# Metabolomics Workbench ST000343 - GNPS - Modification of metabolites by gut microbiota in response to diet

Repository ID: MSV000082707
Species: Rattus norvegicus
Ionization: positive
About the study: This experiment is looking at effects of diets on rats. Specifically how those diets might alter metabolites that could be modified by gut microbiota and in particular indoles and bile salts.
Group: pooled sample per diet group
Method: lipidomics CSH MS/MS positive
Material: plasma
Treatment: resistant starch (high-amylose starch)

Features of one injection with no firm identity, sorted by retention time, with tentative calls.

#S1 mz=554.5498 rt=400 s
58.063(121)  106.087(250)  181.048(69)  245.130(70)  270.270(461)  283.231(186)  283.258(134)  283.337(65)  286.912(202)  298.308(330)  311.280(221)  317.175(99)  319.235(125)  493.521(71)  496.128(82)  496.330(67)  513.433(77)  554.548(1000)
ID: Ion formula probably C35H72NO3+. This scan alone may not settle the call.

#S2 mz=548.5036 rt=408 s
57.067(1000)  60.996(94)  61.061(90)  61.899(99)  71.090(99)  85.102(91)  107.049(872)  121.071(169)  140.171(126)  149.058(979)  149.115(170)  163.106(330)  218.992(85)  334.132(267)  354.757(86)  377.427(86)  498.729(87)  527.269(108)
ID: Ion formula probably C35H66NO3+. This spectrum alone may not be enough to confirm it. Some main peaks are unassigned, so the spectrum may be mixed.

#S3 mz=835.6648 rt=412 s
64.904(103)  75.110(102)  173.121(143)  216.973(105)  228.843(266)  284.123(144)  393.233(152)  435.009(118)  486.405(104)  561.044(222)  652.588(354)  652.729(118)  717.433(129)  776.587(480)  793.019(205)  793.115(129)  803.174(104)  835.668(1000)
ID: Ion formula probably C47H93N2NaO6P+. This scan alone may not settle the call.

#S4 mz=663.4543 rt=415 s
57.069(213)(C4H9+)  133.084(103)  133.120(39)  304.689(41)  327.067(52)  439.188(98)  439.245(36)  495.183(39)  495.264(767)(C30H40O4P+)  495.418(43)  495.948(41)  551.327(1000)(C34H48O4P+)  551.440(71)  552.340(52)  607.383(609)  607.510(47)  608.402(45)  663.452(124)(C42H64O4P+ precursor)
ID: [M+H]+ of C42H63O4P, probably Tris(2,4-di-tert-butylphenyl)phosphate, CC(C)(C)c1ccc(OP(=O)(Oc2ccc(C(C)(C)C)cc2C(C)(C)C)Oc2ccc(C(C)(C)C)cc2C(C)(C)C)c(C(C)(C)C)c1. This scan alone may not settle the call.
Structure candidates for C42H63O4P [M+H]+, most likely first: Tris(2,4-di-tert-butylphenyl)phosphate, CC(C)(C)c1ccc(OP(=O)(Oc2ccc(C(C)(C)C)cc2C(C)(C)C)Oc2ccc(C(C)(C)C)cc2C(C)(C)C)c(C(C)(C)C)c1 (0.74) | tris(3,5-ditert-butylphenyl) phosphate, CC(C)(C)c1cc(OP(=O)(Oc2cc(C(C)(C)C)cc(C(C)(C)C)c2)Oc2cc(C(C)(C)C)cc(C(C)(C)C)c2)cc(C(C)(C)C)c1 (0.04) | something else (0.22)

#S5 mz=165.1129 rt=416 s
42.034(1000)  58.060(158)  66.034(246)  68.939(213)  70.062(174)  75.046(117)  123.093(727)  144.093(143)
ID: Fragments with one fitting formula: 66.034 C4H4N+, 42.034 C2H4N+.

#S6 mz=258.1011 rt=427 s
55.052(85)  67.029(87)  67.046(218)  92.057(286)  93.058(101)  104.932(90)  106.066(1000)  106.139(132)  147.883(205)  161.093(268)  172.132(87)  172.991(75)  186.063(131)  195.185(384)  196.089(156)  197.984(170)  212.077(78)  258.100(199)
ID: Fragments with one fitting formula: 67.029 C3H3N2+.

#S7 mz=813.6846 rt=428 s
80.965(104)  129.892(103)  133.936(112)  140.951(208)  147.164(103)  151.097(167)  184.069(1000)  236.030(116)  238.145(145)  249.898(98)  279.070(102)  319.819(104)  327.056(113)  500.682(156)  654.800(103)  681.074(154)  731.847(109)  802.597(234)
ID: Ion formula probably C47H94N2O6P+.

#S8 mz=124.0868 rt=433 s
42.034(1000)(C2H4N+ (loss of C4H6N2))  74.020(75)  83.059(119)  102.040(75)  115.068(78)
ID: [M+H]+ of C6H9N3, probably 3,3'-Iminobispropanenitrile, N#CCCNCCC#N. Likely class: Organonitrogen compounds.
Structure candidates for C6H9N3 [M+H]+, most likely first: 3,3'-Iminobispropanenitrile, N#CCCNCCC#N (0.90) | something else (0.10)

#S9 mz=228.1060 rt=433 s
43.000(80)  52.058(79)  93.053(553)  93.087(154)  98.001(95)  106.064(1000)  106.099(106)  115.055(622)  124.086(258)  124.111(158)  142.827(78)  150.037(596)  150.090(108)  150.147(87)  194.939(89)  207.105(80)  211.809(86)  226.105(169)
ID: Ion formula probably C11H18NO2S+. This spectrum alone may not be enough to confirm it.

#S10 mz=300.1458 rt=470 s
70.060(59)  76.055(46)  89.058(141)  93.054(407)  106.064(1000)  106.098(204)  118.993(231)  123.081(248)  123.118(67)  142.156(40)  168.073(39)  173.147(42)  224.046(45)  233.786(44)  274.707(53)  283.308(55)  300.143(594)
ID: Fragments with one fitting formula: 106.064 C7H8N+, 93.054 C3H9O3+.

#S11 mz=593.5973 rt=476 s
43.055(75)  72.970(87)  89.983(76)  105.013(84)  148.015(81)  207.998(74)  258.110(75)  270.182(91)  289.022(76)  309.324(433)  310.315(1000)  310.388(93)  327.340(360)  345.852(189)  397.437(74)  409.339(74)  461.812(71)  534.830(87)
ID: Ion formula probably C38H77N2O2+. Some main peaks are unassigned, so the spectrum may be mixed.

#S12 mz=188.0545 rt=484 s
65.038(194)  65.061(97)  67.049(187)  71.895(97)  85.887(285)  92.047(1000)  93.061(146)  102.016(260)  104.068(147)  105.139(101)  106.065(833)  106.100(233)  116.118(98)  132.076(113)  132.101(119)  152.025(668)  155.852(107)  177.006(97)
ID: No confident match or formula.

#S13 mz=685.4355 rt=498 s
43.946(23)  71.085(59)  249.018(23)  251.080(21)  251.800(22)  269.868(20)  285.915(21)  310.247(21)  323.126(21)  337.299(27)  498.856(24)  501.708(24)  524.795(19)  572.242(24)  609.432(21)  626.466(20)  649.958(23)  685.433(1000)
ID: The ion is C42H63NaO4P+. Another ion of the same compound would help confirm this.

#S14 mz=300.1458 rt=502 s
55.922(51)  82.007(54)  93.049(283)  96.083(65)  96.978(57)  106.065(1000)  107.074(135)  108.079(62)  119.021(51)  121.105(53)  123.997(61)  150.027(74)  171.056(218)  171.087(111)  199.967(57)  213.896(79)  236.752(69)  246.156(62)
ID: Fragments with one fitting formula: 106.065 C7H8N+.

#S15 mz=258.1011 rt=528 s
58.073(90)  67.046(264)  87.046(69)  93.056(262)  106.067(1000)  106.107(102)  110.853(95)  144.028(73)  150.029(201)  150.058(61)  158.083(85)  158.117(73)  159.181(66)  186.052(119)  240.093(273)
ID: Not annotated.

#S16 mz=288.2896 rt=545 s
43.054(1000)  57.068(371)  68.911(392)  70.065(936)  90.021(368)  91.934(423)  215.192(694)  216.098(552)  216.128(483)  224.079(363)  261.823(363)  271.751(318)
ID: Ion formula probably C17H38NO2+. Some main peaks are unassigned, so the spectrum may be mixed.

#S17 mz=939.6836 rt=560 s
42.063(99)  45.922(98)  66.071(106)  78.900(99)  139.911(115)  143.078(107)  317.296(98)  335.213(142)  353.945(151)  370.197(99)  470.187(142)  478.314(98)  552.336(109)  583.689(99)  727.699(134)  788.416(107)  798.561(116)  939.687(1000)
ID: Ion formula probably C59H96KO6+. Another ion of the same compound would help confirm this.

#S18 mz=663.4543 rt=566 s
56.073(58)  276.341(34)  363.176(48)  371.681(31)  439.199(218)  439.301(30)  440.703(26)  495.264(694)(C30H40O4P+)  496.284(35)  526.589(64)  551.327(1000)(C34H48O4P+)  551.532(34)  551.711(27)  551.830(35)  552.366(30)  607.395(653)  607.560(33)  663.460(142)
ID: [M+H]+ of C42H63O4P, probably Tris(2,4-di-tert-butylphenyl)phosphate, CC(C)(C)c1ccc(OP(=O)(Oc2ccc(C(C)(C)C)cc2C(C)(C)C)Oc2ccc(C(C)(C)C)cc2C(C)(C)C)c(C(C)(C)C)c1. Likely class: Organic phosphoric acids and derivatives. This scan alone may not settle the call.
Structure candidates for C42H63O4P [M+H]+, most likely first: Tris(2,4-di-tert-butylphenyl)phosphate, CC(C)(C)c1ccc(OP(=O)(Oc2ccc(C(C)(C)C)cc2C(C)(C)C)Oc2ccc(C(C)(C)C)cc2C(C)(C)C)c(C(C)(C)C)c1 (0.87) | something else (0.13)

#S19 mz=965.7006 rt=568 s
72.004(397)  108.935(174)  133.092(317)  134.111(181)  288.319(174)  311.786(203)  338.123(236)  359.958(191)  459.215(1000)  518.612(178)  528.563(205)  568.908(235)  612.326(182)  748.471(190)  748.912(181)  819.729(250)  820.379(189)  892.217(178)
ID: The ion is C61H98KO6+. Another ion of the same compound would help confirm this.

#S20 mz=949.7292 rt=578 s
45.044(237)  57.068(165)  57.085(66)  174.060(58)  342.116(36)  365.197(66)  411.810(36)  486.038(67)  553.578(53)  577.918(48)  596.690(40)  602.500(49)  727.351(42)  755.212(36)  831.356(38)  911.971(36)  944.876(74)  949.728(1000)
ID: Ion formula probably C61H98NaO6+. Another ion of the same compound would help confirm this.

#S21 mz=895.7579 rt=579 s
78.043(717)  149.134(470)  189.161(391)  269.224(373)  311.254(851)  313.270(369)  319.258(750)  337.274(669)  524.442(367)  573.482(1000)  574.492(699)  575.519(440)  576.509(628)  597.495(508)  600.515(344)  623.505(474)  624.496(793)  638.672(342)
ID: Ion formula probably C57H100NO6+. The selected precursor is its M+1 isotope peak.

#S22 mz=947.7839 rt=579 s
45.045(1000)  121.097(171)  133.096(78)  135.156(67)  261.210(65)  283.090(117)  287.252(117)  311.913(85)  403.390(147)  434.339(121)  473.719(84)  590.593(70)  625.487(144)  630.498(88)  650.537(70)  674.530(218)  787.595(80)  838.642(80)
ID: Fragments with one fitting formula: 133.096 C5H13N2O2+, 121.097 C4H13N2O2+.

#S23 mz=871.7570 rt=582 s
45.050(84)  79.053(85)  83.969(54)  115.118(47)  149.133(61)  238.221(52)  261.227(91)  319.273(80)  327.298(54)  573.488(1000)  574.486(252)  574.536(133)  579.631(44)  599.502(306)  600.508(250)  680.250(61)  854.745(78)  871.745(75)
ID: Ion formula probably C55H100NO6+.

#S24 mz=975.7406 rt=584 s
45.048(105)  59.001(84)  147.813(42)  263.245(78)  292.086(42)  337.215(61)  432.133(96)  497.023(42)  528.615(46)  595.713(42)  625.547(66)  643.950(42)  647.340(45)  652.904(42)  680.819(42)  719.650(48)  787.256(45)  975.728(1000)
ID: The ion is C63H100NaO6+. Another ion of the same compound would help confirm this.

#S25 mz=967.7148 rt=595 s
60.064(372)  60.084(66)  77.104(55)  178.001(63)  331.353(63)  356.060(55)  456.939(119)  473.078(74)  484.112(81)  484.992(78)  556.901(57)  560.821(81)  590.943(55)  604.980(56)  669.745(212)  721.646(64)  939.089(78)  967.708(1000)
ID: The ion is C61H100KO6+. Another ion of the same compound would help confirm this.
